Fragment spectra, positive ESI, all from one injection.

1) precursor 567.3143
strong (over 25%): m/z 238.119 [C11H16N3O3+] 495.329 [C24H43N6O5+ (loss of C2O3)] 523.324 [C25H43N6O6+ (loss of CO2)] 567.314 [C26H43N6O8+ (precursor)]
weak (up to 25%): m/z 166.134 [C9H16N3+] 178.086 [C10H12NO2+] 194.129 [C10H16N3O+] 210.124 [C10H16N3O2+] 236.103 [C11H14N3O3+] 282.109 [C12H16N3O5+]
Result: Best ion formula, uncertain: C26H43N6O8+. Another ion of the same compound would help confirm this. Observed at 2.9 min.

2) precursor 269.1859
strong (over 25%): m/z 128.107 [C7H14NO+] 156.102 [C8H14NO2+]
weak (up to 25%): m/z 123.080 129.110 153.102 [C8H13N2O+] 154.084 155.032 165.091 [C10H13O2+] 224.128 250.155
Result: Best ion formula, uncertain: C14H25N2O3+. Observed at 3.0 min.

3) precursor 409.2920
strong (over 25%): m/z 120.081 [C8H10N+] 409.292 [C20H37N6O3+ (precursor)]
weak (up to 25%): m/z 141.113 [C6H13N4+] 148.060 212.176 [C11H22N3O+] 216.102 [C13H14NO2+] 234.113 [C13H16NO3+] 262.107 269.186 [C14H25N2O3+] 367.270 [C19H35N4O3+ (loss of CH2N2)]
Result: Ion formula C20H37N6O3+; adduct and structure open. Class: Carboxylic acids and derivatives. This scan alone may not settle the call. Observed at 2.7 min.
Possible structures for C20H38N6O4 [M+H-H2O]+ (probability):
leupeptin, CC(=O)NC(CC(C)C)C(=O)NC(CC(C)C)C(=O)NC(C=O)CCCNC(=N)N 0.23
not listed 0.77

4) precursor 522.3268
strong (over 25%): m/z 101.060 [C5H9O2+] 111.080 [C7H11O+] 113.060 [C6H9O2+] 115.075 [C6H11O2+] 123.080 [C8H11O+] 137.096 [C9H13O+] 157.086 [C8H13O3+]
weak (up to 25%): m/z 109.065 [C7H9O+] 109.101 [C8H13+] 169.086 [C9H13O3+]
Result: Best ion formula, uncertain: C25H48NO10+. Observed at 8.5 min.

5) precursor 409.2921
strong (over 25%): m/z 120.081 [C8H10N+] 409.292 [C20H37N6O3+ (precursor)]
weak (up to 25%): m/z 141.113 [C6H13N4+] 148.060 198.076 216.102 [C13H14NO2+] 234.112 [C13H16NO3+] 244.082 262.107 367.270 [C19H35N4O3+ (loss of CH2N2)]
Result: Ion formula C20H37N6O3+; adduct and structure open. This scan alone may not settle the call. Observed at 3.1 min.
Possible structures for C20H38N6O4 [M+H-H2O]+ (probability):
leupeptin, CC(=O)NC(CC(C)C)C(=O)NC(CC(C)C)C(=O)NC(C=O)CCCNC(=N)N 0.23
not listed 0.77

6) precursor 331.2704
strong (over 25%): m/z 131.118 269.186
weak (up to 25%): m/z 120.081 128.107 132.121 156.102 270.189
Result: Fragments with one fitting formula: 156.102 C8H14NO2+, 131.118 C6H15N2O+, 128.107 C7H14NO+. Tentative formulas, best first: C16H35N4O3+ 0.30. Observed at 3.0 min.

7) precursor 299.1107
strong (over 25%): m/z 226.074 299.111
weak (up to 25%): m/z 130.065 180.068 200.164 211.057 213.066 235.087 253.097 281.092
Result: Best ion formula, uncertain: C12H20NaO7+. Observed at 4.3 min.

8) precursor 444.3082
strong (over 25%): m/z 199.073 [C6H16O5P+] 299.162 [C12H28O6P+]
weak (up to 25%): m/z 101.096 [C6H13O+] 143.010 [C2H8O5P+] 200.076 225.089 243.099 300.165 399.251 [C18H40O7P+ (loss of C2H7N)]
Result: Likely formula C20H43O7P ([M+NH4]+, ion C20H47NO7P+). Observed at 7.5 min.
Possible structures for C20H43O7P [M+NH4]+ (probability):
CCCCCCOCCOP(=O)(OCCOCCCC)OCCOCCCC (in silico) 0.10
not listed 0.90

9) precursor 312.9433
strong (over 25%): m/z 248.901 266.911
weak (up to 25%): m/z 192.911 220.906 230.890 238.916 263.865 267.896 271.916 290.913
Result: Reads as inorganic or metal-containing ion. Observed at 11.0 min.

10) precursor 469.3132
strong (over 25%): m/z 142.086 [C7H12NO2+] 184.108 [C8H14N3O2+] 469.314 [C22H41N6O5+ (precursor)]
weak (up to 25%): m/z 124.076 [C7H10NO+] 143.090 185.112 242.066 297.192
Result: Best ion formula, uncertain: C22H41N6O5+. Another ion of the same compound would help confirm this. Observed at 2.9 min.

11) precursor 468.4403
strong (over 25%): m/z 109.101 [C8H13+] 123.117 [C9H15+] 133.086 151.148 [C11H19+] 405.373 [C27H49O2+ (loss of C2H9NO)]
weak (up to 25%): m/z 123.080 [C8H11O+] 191.179 [C14H23+] 283.175 387.362 [C27H47O+ (loss of C2H11NO2)] 451.414 [C29H55O3+ (loss of NH3)]
Result: Likely formula C29H54O3 ([M+NH4]+, ion C29H58NO3+). Observed at 8.6 min.

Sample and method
Source: Kitasatospora sp. OK780
Acquired on: Q Exactive
Run details: extract: methanol-water (1:1); strain: Kitasatospora sp. OK780; material: culture supernatant; method: C18 reverse phase, positive mode, Q Exactive; medium: R2A
Project: Populus trees 153 microbial isolates
Repository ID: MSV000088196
